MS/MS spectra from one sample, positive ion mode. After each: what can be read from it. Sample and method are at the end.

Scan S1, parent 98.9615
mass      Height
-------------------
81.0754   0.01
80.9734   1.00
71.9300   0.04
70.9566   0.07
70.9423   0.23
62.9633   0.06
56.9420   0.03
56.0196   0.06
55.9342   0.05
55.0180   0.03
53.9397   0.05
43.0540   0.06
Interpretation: Likely inorganic or metal-containing ion. Observed at 1980 s.

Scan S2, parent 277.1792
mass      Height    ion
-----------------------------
277.1777  0.50      C17H25O3+ (precursor)
259.1148  0.07
236.9825  0.06
236.1688  0.06
235.1683  1.00      C15H23O2+
212.8283  0.05
179.1066  0.19      C11H15O2+
172.1185  0.07
161.1308  0.05
161.0945  0.09
159.1176  0.07      C12H15+
145.0983  0.05
131.0853  0.14      C10H11+
127.8646  0.06
111.0749  0.07
107.0834  0.19
105.0697  0.13      C8H9+
103.0560  0.10
95.0509   0.08
93.0689   0.09      C7H9+
81.0693   0.08      C6H9+
79.0560   0.11
71.0478   0.08      C4H7O+
67.0538   0.25      C5H7+
57.0695   0.33      C4H9+
57.0339   0.07      C3H5O+
55.0545   0.11      C4H7+
43.0193   0.11
Interpretation: Likely formula C17H24O3 ([M+H]+, ion C17H25O3+). Observed at 1981 s.

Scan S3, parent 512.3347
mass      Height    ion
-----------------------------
512.3339  1.00      C24H51NO8P+ (precursor)
495.3257  0.02
494.3222  0.18      C24H49NO7P+
311.2599  0.01
288.9193  0.01
258.1083  0.02
185.0761  0.02
184.0728  0.62      C5H15NO4P+
124.9985  0.01
105.1102  0.03
104.1072  0.77      C5H14NO+
95.0857   0.01
86.0964   0.04      C5H12N+
60.0815   0.01
Interpretation: A weak lead: LPC 16:0;O, C24H50NO8P, [M+H]+. Another ion of the same compound would help confirm this. Observed at 1981 s.

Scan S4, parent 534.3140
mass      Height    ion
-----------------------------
534.3137  0.69      C24H50NNaO8P+ (precursor)
476.2465  0.10
475.2429  0.96      C21H41NaO8P+
457.2305  0.02
431.2162  0.02
427.2720  0.02
366.2336  0.01
351.2528  0.03
329.2581  0.02
300.8677  0.01
221.0124  0.02
184.0742  0.02
163.1461  0.03
153.1291  0.02
146.9816  0.07      C2H5NaO4P+
105.1100  0.09
104.1072  1.00      C5H14NO+
86.0952   0.05      C5H12N+
57.0330   0.04
Interpretation: A weak lead: LPC 16:0;O, C24H50NO8P, [M+Na]+. Observed at 1983 s.

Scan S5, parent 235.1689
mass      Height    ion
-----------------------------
235.1680  0.78      C15H23O2+ (precursor)
219.1353  0.01
180.1106  0.01
179.1061  0.56      C11H15O2+
123.0434  0.05      C7H7O2+
119.0851  0.01
84.9594   0.01
57.0705   1.00      C4H9+
41.0394   0.05      C3H5+
Interpretation: [M+H]+ of C15H22O2, probably 3,5-Ditert-butyl-4-hydroxybenzaldehyde, CC(C)(C)c1cc(C=O)cc(C(C)(C)C)c1O. Observed at 1985 s.
Candidates for C15H22O2 [M+H]+, with the chance of each: 3,5-Ditert-butyl-4-hydroxybenzaldehyde, CC(C)(C)c1cc(C=O)cc(C(C)(C)C)c1O, p=0.88 | 3,5-Di-tert-butylsalicylaldehyde, CC(C)(C)c1cc(C=O)c(O)c(C(C)(C)C)c1, p=0.06 | something else, p=0.06

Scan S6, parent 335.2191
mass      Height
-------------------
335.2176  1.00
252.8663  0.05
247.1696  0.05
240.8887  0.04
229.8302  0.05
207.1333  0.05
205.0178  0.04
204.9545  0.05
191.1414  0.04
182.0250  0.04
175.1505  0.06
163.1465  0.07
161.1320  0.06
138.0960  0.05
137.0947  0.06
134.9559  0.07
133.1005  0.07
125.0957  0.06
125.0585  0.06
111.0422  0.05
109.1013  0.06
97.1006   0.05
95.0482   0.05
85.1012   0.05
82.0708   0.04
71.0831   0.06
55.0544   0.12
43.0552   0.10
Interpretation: Low-mass fragments fit 161.1320 C12H17+, 109.1013 C8H13+, 97.1006 C7H13+, 85.1012 C6H13+, 55.0544 C4H7+, 43.0552 C3H7+. Observed at 1986 s.

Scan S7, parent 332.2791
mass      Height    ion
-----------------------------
209.1896  0.15
191.1781  0.22
153.1269  0.37      C10H17O+
151.1464  0.04
149.1315  0.13      C11H17+
139.1110  0.03
136.1205  0.04
135.1164  1.00      C10H15+
125.0962  0.13      C8H13O+
123.1155  0.06      C9H15+
121.1008  0.22      C9H13+
109.1011  0.34      C8H13+
107.0852  0.25      C8H11+
99.0810   0.03
97.1011   0.04
97.0642   0.10      C6H9O+
95.0852   0.52      C7H11+
93.0698   0.08      C7H9+
83.0861   0.24      C6H11+
81.0696   0.05      C6H9+
71.0858   0.05      C5H11+
69.0701   0.15      C5H9+
59.0493   0.18      C3H7O+
57.0701   0.22      C4H9+
55.0548   0.05      C4H7+
45.0343   0.07      C2H5O+
43.0546   0.04
43.0183   0.13      C2H3O+
Interpretation: Likely formula C18H34O4 ([M+NH4]+, ion C18H38NO4+). Observed at 1989 s.
Candidates for C18H34O4 [M+NH4]+, with the chance of each: CC(C)CC(C)(C#CC(C)(CC(C)C)OCCO)OCCO, p=0.29 | something else, p=0.71

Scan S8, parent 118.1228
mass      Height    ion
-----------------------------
118.1228  0.15      C6H16NO+ (precursor)
100.1120  0.30      C6H14N+
98.0936   0.01
90.0922   0.02
85.9379   0.02
76.9324   0.02
74.0968   0.17      C4H12N+
73.9370   0.01
72.9348   0.05
72.0811   0.39      C4H10N+
71.9304   0.03
70.0648   0.02
68.9425   0.02
67.9348   0.05
61.9274   0.02
59.0733   1.00
58.0655   0.76      C3H8N+
55.9356   0.02
46.0657   0.03
45.0342   0.25      C2H5O+
44.0504   0.48      C2H6N+
Interpretation: [M+H]+ of C6H15NO, probably N,N-Diethylethanolamine, CCN(CC)CCO. Likely class: Organonitrogen compounds. Observed at 1992 s.
Candidates for C6H15NO [M+H]+, with the chance of each: N,N-Diethylethanolamine, CCN(CC)CCO, p=0.80 | something else, p=0.20

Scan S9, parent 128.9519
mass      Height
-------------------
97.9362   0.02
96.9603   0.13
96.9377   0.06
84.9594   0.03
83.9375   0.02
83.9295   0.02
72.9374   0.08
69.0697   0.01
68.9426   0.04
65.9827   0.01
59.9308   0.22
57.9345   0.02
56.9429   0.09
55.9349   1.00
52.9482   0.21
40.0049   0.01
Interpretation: Likely inorganic or metal-containing ion. Observed at 1996 s.

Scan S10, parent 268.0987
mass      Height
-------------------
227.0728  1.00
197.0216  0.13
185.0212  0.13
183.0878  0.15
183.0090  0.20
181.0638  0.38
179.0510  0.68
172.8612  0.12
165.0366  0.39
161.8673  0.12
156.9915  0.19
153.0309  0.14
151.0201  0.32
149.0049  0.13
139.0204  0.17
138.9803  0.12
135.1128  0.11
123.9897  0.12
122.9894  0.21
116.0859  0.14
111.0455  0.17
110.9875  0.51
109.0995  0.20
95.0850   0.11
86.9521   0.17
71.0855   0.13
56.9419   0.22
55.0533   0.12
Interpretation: Reads as iron adduct ion (FeC12H22NO2+). This scan alone may not settle the call. Observed at 1999 s.

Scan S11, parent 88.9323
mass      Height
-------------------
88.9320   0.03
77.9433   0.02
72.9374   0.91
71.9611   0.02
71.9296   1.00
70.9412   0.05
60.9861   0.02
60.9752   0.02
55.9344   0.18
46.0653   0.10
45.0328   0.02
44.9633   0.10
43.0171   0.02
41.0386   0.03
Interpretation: Likely inorganic or metal-containing ion. Observed at 2011 s.

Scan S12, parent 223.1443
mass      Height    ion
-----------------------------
223.1464  0.02      C12H19N2O2+ (precursor)
207.0303  0.10
182.9169  0.06
175.0092  0.03
167.8565  0.05
166.1202  0.01
163.1108  1.00      C11H15O+
153.0722  0.06
147.1102  0.02
147.0803  0.14      C10H11O+
138.0639  0.02
125.0606  0.03
123.0770  0.02
119.0484  0.02
105.0707  0.04
96.9592   0.02
95.0844   0.03
95.0495   0.03
93.0704   0.10      C7H9+
91.0531   0.02
86.9515   0.02
73.0405   0.03
69.0692   0.03
62.9992   0.04
61.0377   0.02
55.0194   0.07
45.0220   0.03
Interpretation: Tentative composition C12H19N2O2+. Observed at 2013 s.

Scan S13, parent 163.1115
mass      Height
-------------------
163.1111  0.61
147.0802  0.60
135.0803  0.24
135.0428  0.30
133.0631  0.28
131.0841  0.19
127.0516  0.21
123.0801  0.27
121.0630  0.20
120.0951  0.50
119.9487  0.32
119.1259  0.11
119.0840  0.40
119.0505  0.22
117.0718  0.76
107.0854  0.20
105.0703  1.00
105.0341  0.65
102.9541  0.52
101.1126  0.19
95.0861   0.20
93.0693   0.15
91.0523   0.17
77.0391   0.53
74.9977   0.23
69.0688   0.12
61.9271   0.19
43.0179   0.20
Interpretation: Likely formula C11H14O ([M+H]+, ion C11H15O+). Observed at 2014 s.

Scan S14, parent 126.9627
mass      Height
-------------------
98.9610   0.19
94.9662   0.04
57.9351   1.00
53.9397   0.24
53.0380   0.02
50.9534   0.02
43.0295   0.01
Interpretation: Likely inorganic or metal-containing ion. Observed at 2016 s.

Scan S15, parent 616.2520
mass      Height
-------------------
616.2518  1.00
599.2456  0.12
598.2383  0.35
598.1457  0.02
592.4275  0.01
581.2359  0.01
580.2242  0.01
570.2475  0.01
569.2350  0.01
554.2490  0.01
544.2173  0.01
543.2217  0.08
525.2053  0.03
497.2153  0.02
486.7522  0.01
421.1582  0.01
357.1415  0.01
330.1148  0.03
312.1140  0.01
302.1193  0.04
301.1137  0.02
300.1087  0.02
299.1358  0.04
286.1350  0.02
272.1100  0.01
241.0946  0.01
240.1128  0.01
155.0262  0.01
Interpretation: Tentative composition C33H35N4O8+. What was isolated is the M+1 isotope of that ion. Observed at 2016 s.

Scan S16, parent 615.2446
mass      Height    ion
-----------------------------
615.2422  1.00      C33H35N4O8+ (precursor)
598.2395  0.53
598.0512  0.08
597.2321  0.38      C33H33N4O7+
580.2371  0.06
555.2194  0.07      C31H31N4O6+
543.2144  0.14      C31H31N2O7+
542.2170  0.08      C32H32NO7+
542.1903  0.07      C30H28N3O7+
526.2170  0.05      C27H32N3O8+
525.2143  0.05      C30H29N4O5+
510.7065  0.08
464.1591  0.09      C28H22N3O4+
440.2572  0.06      C30H34NO2+
386.4362  0.04
329.1107  0.16
327.1306  0.12      C13H19N4O6+
315.1345  0.05      C17H19N2O4+
302.1213  0.14
301.1175  0.47      C16H17N2O4+
300.1078  0.14      C13H18NO7+
299.1377  0.09      C17H19N2O3+
284.1071  0.08
283.0961  0.06
269.1270  0.05      C16H17N2O2+
241.0960  0.20      C14H13N2O2+
240.0816  0.04
146.0565  0.07      C4H8N3O3+
Interpretation: Likely formula C33H34N4O8 ([M+H]+, ion C33H35N4O8+). Observed at 2018 s.

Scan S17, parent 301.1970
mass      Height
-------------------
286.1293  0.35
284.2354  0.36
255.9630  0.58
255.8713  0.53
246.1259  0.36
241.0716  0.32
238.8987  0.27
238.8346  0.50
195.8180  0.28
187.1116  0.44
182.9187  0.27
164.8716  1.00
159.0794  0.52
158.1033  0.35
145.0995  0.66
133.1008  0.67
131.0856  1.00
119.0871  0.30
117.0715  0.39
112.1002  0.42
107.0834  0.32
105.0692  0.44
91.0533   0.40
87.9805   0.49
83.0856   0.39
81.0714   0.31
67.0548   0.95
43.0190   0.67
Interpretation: Low-mass fragments fit 133.1008 C10H13+, 131.0856 C10H11+, 83.0856 C6H11+, 67.0548 C5H7+, 43.0190 C2H3O+. Observed at 2018 s.

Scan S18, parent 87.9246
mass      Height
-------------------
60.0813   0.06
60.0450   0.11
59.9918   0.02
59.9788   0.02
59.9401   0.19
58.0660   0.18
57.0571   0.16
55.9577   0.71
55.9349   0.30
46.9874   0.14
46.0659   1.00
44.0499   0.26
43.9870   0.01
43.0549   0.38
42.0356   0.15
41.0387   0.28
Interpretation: Unassigned. Observed at 2020 s.

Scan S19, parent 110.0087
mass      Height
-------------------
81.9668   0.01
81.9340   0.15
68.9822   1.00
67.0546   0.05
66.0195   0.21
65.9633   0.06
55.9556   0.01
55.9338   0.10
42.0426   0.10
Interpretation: Likely inorganic or metal-containing ion. Observed at 2022 s.

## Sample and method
Sample origin: Homo sapiens
Mass spectrometer: 6545 Q-TOF LC/MS
Study: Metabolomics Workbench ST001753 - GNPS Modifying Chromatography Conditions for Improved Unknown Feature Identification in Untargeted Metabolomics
Tags: GNPS
